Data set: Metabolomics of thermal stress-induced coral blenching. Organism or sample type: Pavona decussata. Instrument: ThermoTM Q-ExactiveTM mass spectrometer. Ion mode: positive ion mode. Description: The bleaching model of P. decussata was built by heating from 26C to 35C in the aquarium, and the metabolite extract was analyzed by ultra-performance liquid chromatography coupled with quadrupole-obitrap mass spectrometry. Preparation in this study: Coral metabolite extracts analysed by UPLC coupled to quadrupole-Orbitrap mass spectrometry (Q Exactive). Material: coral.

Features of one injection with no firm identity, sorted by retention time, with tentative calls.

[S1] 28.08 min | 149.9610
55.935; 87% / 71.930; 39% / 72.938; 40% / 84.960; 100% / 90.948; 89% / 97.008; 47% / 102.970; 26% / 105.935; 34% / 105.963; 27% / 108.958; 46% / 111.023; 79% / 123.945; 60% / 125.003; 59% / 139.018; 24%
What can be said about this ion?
Likely inorganic or metal-containing ion.

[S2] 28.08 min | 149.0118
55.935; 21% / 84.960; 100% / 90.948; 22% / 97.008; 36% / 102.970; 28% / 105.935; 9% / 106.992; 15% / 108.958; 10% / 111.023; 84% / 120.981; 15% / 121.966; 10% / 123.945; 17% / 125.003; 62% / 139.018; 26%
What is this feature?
Likely calcium adduct ion: CaC3H9O4+. A better scan would help confirm this.

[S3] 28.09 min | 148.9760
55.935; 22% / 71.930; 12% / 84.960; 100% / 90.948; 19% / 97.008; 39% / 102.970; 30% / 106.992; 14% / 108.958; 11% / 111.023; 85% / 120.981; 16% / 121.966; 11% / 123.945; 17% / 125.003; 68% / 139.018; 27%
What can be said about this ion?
Mass differences fit HCN to 121.966, CO to 120.981, CH2O2 to 102.970, CH2O2 + H2O to 84.960. Formula: undetermined. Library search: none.
